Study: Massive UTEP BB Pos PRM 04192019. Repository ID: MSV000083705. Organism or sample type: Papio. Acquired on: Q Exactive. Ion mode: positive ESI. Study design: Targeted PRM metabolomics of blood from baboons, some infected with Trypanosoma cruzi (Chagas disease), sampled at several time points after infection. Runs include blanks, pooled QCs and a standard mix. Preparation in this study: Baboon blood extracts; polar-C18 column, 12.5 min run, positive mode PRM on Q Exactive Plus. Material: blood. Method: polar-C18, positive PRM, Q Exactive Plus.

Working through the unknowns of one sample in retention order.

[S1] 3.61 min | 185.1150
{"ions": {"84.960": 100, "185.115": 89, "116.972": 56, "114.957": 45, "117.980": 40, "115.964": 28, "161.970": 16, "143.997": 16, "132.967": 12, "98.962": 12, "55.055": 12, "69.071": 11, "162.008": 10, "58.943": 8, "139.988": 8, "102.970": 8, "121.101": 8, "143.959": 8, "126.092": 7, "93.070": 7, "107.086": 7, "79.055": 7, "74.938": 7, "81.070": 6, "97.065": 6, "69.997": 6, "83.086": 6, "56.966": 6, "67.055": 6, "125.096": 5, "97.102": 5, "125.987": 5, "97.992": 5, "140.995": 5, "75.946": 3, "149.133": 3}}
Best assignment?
Likely inorganic or metal-containing ion. This scan alone may not settle the call.

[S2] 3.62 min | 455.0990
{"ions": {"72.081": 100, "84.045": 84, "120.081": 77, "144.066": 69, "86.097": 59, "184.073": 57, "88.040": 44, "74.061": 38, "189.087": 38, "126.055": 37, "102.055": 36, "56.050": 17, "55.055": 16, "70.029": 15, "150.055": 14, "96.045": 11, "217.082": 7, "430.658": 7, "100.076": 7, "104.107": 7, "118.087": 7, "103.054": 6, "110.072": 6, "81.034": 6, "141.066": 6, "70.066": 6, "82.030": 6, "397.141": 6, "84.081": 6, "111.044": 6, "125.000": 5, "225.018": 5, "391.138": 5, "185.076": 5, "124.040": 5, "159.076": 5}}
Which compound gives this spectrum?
Low-mass fragments fit 144.066 C6H10NO3+, 120.081 C8H10N+, 118.087 C5H12NO2+, 104.107 C5H14NO+, 102.055 C4H8NO2+, 88.040 C3H6NO2+, 86.097 C5H12N+, 84.081 C5H10N+, 84.045 C4H6NO+, 82.030 C4H4NO+, 74.061 C3H8NO+, 72.081 C4H10N+, 70.066 C4H8N+, 70.029 C3H4NO+, 56.050 C3H6N+, 55.055 C4H7+. No formula scored well. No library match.

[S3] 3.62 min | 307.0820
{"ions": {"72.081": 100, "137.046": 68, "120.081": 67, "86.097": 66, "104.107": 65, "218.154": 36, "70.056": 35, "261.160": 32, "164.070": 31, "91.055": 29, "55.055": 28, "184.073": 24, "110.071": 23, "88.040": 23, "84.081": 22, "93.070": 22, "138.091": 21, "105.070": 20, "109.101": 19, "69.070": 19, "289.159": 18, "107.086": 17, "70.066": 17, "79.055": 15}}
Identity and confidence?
Low-mass fragments fit 120.081 C8H10N+, 107.086 C8H11+, 105.070 C8H9+, 104.107 C5H14NO+, 93.070 C7H9+, 91.055 C7H7+, 88.040 C3H6NO2+, 86.097 C5H12N+, 84.081 C5H10N+, 79.055 C6H7+, 72.081 C4H10N+, 70.066 C4H8N+, 69.070 C5H9+, 55.055 C4H7+. No formula scored well. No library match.

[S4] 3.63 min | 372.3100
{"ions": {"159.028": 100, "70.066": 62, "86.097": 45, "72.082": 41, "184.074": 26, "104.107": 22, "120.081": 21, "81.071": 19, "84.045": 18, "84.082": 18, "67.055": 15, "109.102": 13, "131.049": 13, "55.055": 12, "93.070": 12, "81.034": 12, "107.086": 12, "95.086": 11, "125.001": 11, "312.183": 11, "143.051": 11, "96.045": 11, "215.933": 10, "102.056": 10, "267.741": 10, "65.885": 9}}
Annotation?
Best ion formula, uncertain: C21H42NO4+. This spectrum alone may not be enough to confirm it.
Fragment ions: 55.055 C4H7+; 67.055 C5H7+; 70.066 C4H8N+; 72.082 C4H10N+; 81.034 C5H5O+; 81.071 C6H9+; 84.045 C4H6NO+; 84.082 C5H10N+; 86.097 C5H12N+; 93.070 C7H9+; 95.086 C7H11+; 96.045 C5H6NO+; 102.056 C4H8NO2+; 104.107 C5H14NO+; 107.086 C8H11+; 109.102 C8H13+; 120.081 C8H10N+; 131.049 C9H7O+

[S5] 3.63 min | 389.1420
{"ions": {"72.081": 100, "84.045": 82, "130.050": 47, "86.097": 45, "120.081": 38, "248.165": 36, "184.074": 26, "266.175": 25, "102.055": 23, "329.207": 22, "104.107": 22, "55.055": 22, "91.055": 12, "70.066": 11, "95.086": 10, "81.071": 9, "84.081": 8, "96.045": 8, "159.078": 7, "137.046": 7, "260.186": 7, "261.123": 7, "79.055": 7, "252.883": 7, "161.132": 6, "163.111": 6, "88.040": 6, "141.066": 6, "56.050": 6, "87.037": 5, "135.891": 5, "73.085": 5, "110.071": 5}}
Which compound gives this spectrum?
Low-mass fragments fit 130.050 C5H8NO3+, 120.081 C8H10N+, 104.107 C5H14NO+, 102.055 C4H8NO2+, 95.086 C7H11+, 91.055 C7H7+, 88.040 C3H6NO2+, 86.097 C5H12N+, 84.081 C5H10N+, 84.045 C4H6NO+, 81.071 C6H9+, 79.055 C6H7+, 72.081 C4H10N+, 70.066 C4H8N+, 56.050 C3H6N+, 55.055 C4H7+. No formula scored well. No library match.

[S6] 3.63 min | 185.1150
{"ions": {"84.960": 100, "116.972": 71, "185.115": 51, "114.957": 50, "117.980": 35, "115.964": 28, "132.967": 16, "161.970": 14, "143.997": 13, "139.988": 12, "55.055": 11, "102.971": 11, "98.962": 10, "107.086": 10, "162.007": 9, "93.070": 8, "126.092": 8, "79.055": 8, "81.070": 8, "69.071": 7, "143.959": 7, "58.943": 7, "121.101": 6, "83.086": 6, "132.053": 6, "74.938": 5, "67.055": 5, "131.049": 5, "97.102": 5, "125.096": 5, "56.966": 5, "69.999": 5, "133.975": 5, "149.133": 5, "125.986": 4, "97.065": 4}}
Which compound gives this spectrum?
Likely inorganic or metal-containing ion. This scan alone may not settle the call.

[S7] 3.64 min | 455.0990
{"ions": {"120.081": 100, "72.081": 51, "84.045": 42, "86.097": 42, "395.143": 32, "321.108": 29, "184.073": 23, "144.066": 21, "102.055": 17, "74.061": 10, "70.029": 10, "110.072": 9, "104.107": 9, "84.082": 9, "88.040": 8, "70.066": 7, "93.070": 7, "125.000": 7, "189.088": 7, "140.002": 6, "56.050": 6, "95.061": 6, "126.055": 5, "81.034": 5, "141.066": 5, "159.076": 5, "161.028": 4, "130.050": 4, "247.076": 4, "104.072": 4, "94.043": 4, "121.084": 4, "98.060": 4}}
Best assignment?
Low-mass fragments fit 144.066 C6H10NO3+, 120.081 C8H10N+, 104.107 C5H14NO+, 102.055 C4H8NO2+, 95.061 C5H7N2+, 93.070 C7H9+, 88.040 C3H6NO2+, 86.097 C5H12N+, 84.082 C5H10N+, 84.045 C4H6NO+, 74.061 C3H8NO+, 72.081 C4H10N+, 70.066 C4H8N+, 70.029 C3H4NO+, 56.050 C3H6N+. No formula scored well. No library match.

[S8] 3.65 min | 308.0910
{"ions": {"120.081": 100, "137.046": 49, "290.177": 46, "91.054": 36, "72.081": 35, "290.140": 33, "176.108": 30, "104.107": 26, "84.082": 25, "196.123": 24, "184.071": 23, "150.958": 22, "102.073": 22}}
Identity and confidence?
Low-mass fragments fit 120.081 C8H10N+, 104.107 C5H14NO+, 91.054 C7H7+, 84.082 C5H10N+, 72.081 C4H10N+. No formula scored well. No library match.
